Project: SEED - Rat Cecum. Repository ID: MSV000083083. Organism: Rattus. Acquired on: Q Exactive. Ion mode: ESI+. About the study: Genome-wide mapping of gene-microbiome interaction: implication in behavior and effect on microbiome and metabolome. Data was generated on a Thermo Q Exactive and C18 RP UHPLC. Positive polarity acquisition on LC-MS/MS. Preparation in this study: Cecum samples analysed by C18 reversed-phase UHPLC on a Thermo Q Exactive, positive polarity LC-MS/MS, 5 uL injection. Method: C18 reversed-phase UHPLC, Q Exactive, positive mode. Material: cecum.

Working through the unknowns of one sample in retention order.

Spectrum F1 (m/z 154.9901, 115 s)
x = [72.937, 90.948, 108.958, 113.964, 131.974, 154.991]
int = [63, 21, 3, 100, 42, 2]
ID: Likely inorganic or metal-containing ion. (p = 0.80)

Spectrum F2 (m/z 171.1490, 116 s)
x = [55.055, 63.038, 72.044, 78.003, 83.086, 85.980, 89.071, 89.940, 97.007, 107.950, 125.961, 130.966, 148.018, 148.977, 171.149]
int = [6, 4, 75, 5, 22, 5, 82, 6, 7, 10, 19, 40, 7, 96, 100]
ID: Ion formula probably C9H19N2O+. (p = 0.86).
Fragment ions: 171.149 precursor | 89.071 C3H9N2O+ loss of C6H10 | 83.086 C6H11+ loss of C3H8N2O | 72.044 C3H6NO+ loss of C6H13N | 55.055 C4H7+ loss of C5H12N2O

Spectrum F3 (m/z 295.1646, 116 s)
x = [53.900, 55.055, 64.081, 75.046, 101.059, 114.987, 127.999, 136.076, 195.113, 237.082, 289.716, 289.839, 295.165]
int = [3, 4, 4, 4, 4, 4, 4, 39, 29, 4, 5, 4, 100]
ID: C15H23N2O4+; most likely C15H22N2O4 as [M+H]+. No structure assigned. This scan alone may not settle the call. (p = 0.84).
Fragment ions: 295.165 precursor | 195.113 C10H15N2O2+ loss of C5H8O2 | 136.076 C8H10NO+ loss of C7H13NO3 | 127.999 C4H2NO4+ loss of C11H21N | 101.059 C5H9O2+ loss of C10H14N2O2 | 55.055 C4H7+
Structure candidates for C15H22N2O4 [M+H]+, most likely first: H-Tyr-Leu-OH, CC(C)CC(NC(=O)C(N)Cc1ccc(O)cc1)C(=O)O: 10% | H-Tyr-Ile-OH, CCC(C)C(NC(=O)C(N)Cc1ccc(O)cc1)C(=O)O: 4% | CNC(=O)C(Cc1ccc(O)cc1)NC(=O)OC(C)(C)C: 4% | none of these: 82%

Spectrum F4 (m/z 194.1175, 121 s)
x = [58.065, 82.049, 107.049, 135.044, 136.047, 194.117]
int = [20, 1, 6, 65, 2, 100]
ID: Tentatively (4-carboxyphenyl)methyl-trimethylazanium, C[N+](C)(C)Cc1ccc(C(=O)O)cc1 (C11H16NO2, [M]+). (p = 0.58).
Fragment ions: 194.117 precursor | 135.044 C8H7O2+ loss of C3H9N | 107.049 C7H7O+ loss of C4H9NO | 58.065 C3H8N+ loss of C8H8O2
Structure candidates for C11H16NO2 [M]+, most likely first: (4-carboxyphenyl)methyl-trimethylazanium, C[N+](C)(C)Cc1ccc(C(=O)O)cc1: 58% | (3-carboxyphenyl)methyl-trimethylazanium, C[N+](C)(C)Cc1cccc(C(=O)O)c1: 6% | none of these: 36%

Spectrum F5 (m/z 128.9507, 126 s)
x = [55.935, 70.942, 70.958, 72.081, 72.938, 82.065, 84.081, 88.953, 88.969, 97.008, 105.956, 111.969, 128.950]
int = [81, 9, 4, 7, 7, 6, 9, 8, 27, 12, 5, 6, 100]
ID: Likely inorganic or metal-containing ion. (p = 0.80)

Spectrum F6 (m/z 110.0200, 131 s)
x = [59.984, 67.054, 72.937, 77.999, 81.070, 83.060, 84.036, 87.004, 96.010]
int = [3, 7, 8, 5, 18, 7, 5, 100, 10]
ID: Likely magnesium adduct ion: MgC2H4N3O+. This scan alone may not settle the call. (p = 0.90)

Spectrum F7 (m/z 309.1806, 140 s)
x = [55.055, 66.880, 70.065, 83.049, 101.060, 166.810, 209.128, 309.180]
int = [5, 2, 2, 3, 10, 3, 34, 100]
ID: Ion formula probably C16H25N2O4+. (p = 0.58).
Fragment ions: 309.180 precursor | 209.128 C11H17N2O2+ loss of C5H8O2 | 101.060 C5H9O2+ | 83.049 C5H7O+ | 70.065 C4H8N+ | 55.055 C4H7+

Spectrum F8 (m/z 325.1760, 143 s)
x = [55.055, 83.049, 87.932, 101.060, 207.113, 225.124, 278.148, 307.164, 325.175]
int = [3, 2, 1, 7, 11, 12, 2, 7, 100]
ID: Ion formula probably C16H25N2O5+. This scan alone may not settle the call. (p = 0.77).
Fragment ions: 325.175 precursor | 307.164 C16H23N2O4+ loss of H2O | 207.113 C11H15N2O2+ loss of C5H10O3 | 101.060 C5H9O2+ | 83.049 C5H7O+ | 55.055 C4H7+

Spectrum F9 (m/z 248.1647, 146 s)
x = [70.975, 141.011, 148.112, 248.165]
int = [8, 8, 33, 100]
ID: Ion formula C15H22NO2+; adduct and structure open. This scan alone may not settle the call. (p = 0.97).
Fragment ions: 248.165 precursor | 148.112 C10H14N+ loss of C5H8O2

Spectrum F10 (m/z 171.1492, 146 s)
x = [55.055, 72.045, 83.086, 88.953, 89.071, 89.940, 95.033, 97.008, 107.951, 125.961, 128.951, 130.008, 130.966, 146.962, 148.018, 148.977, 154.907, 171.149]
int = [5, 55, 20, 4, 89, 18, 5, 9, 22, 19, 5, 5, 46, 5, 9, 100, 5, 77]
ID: Ion formula probably C9H19N2O+.

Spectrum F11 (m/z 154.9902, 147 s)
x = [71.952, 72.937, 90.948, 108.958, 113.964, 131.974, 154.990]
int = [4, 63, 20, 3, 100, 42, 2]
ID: Likely inorganic or metal-containing ion. (p = 0.80)

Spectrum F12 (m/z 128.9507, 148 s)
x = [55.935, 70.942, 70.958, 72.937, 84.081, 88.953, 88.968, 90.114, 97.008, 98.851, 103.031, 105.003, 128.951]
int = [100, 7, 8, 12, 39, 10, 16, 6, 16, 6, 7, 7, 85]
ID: Likely inorganic or metal-containing ion. (p = 0.80)

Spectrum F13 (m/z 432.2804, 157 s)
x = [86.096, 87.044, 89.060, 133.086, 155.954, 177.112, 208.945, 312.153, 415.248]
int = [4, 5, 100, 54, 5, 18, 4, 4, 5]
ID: [M+NH4]+ of C18H38O10, probably Nonaethylene glycol, OCCOCCOCCOCCOCCOCCOCCOCCOCCO. Likely class: Organooxygen compounds. (p = 0.87).
Fragment ions: 177.112 C8H17O4+ (*CCOCCOCCOCCO) | 133.086 C6H13O3+ (*CCOCCOCCO) | 89.060 C4H9O2+ (*CCOCCO) | 87.044 C4H7O2+
Structure candidates for C18H38O10 [M+NH4]+, most likely first: Nonaethylene glycol, OCCOCCOCCOCCOCCOCCOCCOCCOCCO: 87% | none of these: 13%

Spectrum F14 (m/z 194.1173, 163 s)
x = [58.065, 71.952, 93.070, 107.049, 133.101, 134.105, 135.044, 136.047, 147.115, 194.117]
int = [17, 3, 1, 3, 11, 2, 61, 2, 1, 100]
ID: Tentatively (4-carboxyphenyl)methyl-trimethylazanium, C[N+](C)(C)Cc1ccc(C(=O)O)cc1 (C11H16NO2, [M]+). (p = 0.56).
Fragment ions: 194.117 precursor | 135.044 C8H7O2+ loss of C3H9N | 133.101 C10H13+ loss of CH3NO2 | 107.049 C7H7O+ loss of C4H9NO | 58.065 C3H8N+ loss of C8H8O2
Structure candidates for C11H16NO2 [M]+, most likely first: (4-carboxyphenyl)methyl-trimethylazanium, C[N+](C)(C)Cc1ccc(C(=O)O)cc1: 56% | (3-carboxyphenyl)methyl-trimethylazanium, C[N+](C)(C)Cc1cccc(C(=O)O)c1: 6% | none of these: 38%

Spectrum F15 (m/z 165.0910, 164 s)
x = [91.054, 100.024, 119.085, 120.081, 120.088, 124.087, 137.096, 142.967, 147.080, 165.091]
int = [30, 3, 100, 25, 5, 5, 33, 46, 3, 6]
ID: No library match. No formula scored well. Losses from the precursor: CO to 137.096, CH2O2 to 119.085. Low-mass fragments fit 137.096 C9H13O+, 120.081 C8H10N+, 119.085 C9H11+, 91.054 C7H7+.

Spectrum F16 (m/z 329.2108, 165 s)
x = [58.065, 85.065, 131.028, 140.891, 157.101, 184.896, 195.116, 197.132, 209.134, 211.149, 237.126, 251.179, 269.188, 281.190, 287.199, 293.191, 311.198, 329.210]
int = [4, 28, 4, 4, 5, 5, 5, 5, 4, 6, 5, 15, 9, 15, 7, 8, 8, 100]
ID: Tentatively 11-Ketoprogesterone, CC(=O)C1CCC2C3CCC4=CC(=O)CCC4(C)C3C(=O)CC12C (C21H28O3, [M+H]+). This scan alone may not settle the call. (p = 0.57).
Fragment ions: 329.210 precursor | 293.191 C21H25O+ loss of 2 H2O | 281.190 C20H25O+ loss of CH4O2 | 251.179 C19H23+ loss of C2H6O3 | 197.132 C15H17+ loss of C6H12O3 | 195.116 C15H15+ loss of C6H14O3 | 157.101 C12H13+ loss of C9H16O3 | 85.065 C5H9O+
Structure candidates for C21H28O3 [M+H]+, most likely first: 11-Ketoprogesterone, CC(=O)C1CCC2C3CCC4=CC(=O)CCC4(C)C3C(=O)CC12C: 57% | 6-Ketoprogesterone, CC(=O)C1CCC2C3CC(=O)C4=CC(=O)CCC4(C)C3CCC12C: 7% | CC(=O)C1CCC2C3CCC45OC4C(=O)CCC5(C)C3=CCC12C: 5% | none of these: 31%

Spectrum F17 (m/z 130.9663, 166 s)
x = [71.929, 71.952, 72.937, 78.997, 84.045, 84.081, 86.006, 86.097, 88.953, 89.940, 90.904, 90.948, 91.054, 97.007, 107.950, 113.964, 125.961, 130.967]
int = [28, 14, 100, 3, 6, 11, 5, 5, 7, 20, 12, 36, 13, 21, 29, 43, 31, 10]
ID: Likely inorganic or metal-containing ion. (p = 0.80)

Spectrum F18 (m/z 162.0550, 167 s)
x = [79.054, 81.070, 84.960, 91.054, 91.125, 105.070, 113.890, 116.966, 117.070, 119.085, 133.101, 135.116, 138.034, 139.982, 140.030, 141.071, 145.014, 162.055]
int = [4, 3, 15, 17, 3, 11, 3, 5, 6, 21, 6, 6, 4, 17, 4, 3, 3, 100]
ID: Ion formula C9H8NO2+; adduct and structure open. This scan alone may not settle the call.

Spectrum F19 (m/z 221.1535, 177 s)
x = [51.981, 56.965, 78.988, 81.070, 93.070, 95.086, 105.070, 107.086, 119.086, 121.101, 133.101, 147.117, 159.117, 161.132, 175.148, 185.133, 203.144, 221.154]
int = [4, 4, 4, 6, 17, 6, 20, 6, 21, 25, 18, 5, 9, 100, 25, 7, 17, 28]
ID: C14H21O2+; most likely C14H20O2 as [M+H]+. No structure assigned. (p = 0.83).
Fragment ions: 221.154 precursor | 203.144 C14H19O+ loss of H2O | 175.148 C13H19+ loss of CH2O2 | 161.132 C12H17+ loss of C2H4O2 | 159.117 C12H15+ loss of C2H6O2 | 147.117 C11H15+ loss of C3H6O2 | 133.101 C10H13+ loss of C4H8O2 | 121.101 C9H13+ loss of C5H8O2 | 119.086 C9H11+ loss of C5H10O2 | 107.086 C8H11+ loss of C6H10O2 | 105.070 C8H9+ loss of C6H12O2 | 95.086 C7H11+ loss of C7H10O2 | 93.070 C7H9+ loss of C7H12O2 | 81.070 C6H9+ loss of C8H12O2

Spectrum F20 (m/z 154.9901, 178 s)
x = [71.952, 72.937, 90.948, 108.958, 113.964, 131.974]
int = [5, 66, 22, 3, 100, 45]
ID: Likely inorganic or metal-containing ion. (p = 0.80)

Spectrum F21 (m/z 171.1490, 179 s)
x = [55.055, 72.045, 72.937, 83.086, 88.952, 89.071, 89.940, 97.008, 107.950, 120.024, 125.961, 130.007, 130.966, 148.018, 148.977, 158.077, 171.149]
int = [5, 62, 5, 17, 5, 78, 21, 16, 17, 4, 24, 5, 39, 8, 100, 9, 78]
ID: Ion formula probably C9H19N2O+.

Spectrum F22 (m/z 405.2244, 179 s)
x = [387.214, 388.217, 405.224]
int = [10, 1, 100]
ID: C21H34NaO6+; most likely C21H34O6 as [M+Na]+. No structure assigned. (p = 0.98).
Fragment ions: 405.224 precursor | 387.214 C21H32NaO5+ loss of H2O
Structure candidates for C21H34O6 [M+Na]+, most likely first: Sarcostin, CC(O)C1(O)CCC2(O)C3(O)CC=C4CC(O)CCC4(C)C3CC(O)C12C: 16% | CC(O)C1(O)CCC2(O)C3CC=C4CC(O)CCC4(C)C3C(O)C2(O)C1C: 3% | none of these: 81%

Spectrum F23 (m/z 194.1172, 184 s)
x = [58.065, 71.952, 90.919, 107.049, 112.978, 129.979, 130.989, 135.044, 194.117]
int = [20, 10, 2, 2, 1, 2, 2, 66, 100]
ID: Tentatively (4-carboxyphenyl)methyl-trimethylazanium, C[N+](C)(C)Cc1ccc(C(=O)O)cc1 (C11H16NO2, [M]+). (p = 0.57).
Fragment ions: 194.117 precursor | 135.044 C8H7O2+ loss of C3H9N | 58.065 C3H8N+ loss of C8H8O2
Structure candidates for C11H16NO2 [M]+, most likely first: (4-carboxyphenyl)methyl-trimethylazanium, C[N+](C)(C)Cc1ccc(C(=O)O)cc1: 57% | (3-carboxyphenyl)methyl-trimethylazanium, C[N+](C)(C)Cc1cccc(C(=O)O)c1: 6% | none of these: 37%

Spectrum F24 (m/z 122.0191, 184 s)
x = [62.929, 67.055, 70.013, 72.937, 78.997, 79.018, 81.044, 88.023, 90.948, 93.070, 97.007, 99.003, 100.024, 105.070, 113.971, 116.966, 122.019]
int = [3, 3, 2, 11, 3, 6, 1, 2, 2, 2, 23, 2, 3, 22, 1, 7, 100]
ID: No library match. No formula scored well.

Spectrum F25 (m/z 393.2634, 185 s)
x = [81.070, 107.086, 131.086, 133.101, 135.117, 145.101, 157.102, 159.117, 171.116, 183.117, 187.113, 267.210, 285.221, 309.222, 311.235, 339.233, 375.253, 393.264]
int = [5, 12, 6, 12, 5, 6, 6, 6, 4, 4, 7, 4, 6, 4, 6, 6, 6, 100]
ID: Ion formula probably C23H37O5+. (p = 0.88).
Fragment ions: 393.264 precursor | 375.253 C23H35O4+ loss of H2O | 309.222 C22H29O+ loss of CH8O4 | 285.221 C20H29O+ loss of C3H8O4 | 267.210 C20H27+ loss of C3H10O5 | 183.117 C14H15+ | 171.116 C13H15+ | 159.117 C12H15+ | 157.102 C12H13+ | 145.101 C11H13+ | 135.117 C10H15+ | 133.101 C10H13+ | 131.086 C10H11+ | 107.086 C8H11+ | 81.070 C6H9+
